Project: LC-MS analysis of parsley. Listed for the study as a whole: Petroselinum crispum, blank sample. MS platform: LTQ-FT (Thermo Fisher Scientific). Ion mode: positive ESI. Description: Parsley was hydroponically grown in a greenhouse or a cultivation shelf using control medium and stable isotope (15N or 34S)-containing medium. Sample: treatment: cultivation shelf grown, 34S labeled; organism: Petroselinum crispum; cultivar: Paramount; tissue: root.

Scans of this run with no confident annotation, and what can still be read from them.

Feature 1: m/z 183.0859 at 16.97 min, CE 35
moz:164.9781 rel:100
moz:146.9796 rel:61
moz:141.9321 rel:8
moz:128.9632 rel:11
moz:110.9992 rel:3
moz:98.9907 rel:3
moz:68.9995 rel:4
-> Ion formula probably C6H15O6+. This scan alone may not settle the call. Much of the strong signal is not assigned to this ion.

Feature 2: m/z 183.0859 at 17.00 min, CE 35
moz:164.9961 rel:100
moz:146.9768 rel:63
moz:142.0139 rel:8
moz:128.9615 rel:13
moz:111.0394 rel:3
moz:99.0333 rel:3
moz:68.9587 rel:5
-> Ion formula probably C6H15O6+. This scan alone may not settle the call. Much of the strong signal is not assigned to this ion. The spectrum may be mixed.

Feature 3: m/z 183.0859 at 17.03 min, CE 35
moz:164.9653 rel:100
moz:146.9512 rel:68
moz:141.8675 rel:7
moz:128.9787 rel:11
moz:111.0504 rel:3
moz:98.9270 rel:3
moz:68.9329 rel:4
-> Ion formula probably C6H15O6+. This scan alone may not settle the call. Much of the strong signal is not assigned to this ion. The spectrum may be mixed.

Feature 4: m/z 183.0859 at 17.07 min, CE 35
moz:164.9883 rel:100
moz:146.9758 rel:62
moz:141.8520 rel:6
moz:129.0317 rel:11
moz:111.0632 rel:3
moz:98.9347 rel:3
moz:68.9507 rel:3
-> Ion formula probably C6H15O6+. This scan alone may not settle the call. Much of the strong signal is not assigned to this ion.

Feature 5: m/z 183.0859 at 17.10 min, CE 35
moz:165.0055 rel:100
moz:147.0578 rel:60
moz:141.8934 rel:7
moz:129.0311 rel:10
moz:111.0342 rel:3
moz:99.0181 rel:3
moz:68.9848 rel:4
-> Ion formula probably C6H15O6+. This scan alone may not settle the call. Much of the strong signal is not assigned to this ion.

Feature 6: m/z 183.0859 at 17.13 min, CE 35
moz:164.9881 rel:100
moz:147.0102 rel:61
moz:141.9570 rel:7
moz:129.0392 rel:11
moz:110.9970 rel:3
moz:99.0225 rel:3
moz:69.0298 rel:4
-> Ion formula probably C6H15O6+. This scan alone may not settle the call. Much of the strong signal is not assigned to this ion. The spectrum may be mixed.

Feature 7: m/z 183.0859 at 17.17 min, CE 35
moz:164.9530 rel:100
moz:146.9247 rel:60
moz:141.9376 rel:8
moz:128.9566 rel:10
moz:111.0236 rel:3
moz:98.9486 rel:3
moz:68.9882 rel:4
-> Ion formula probably C6H15O6+. This scan alone may not settle the call. Much of the strong signal is not assigned to this ion.

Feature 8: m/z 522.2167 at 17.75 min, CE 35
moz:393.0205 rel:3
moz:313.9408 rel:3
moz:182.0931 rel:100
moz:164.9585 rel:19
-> Ranked ion formulas (unconfirmed): C26H38NO6P2+ (score 0.29, explains 82%). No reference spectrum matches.
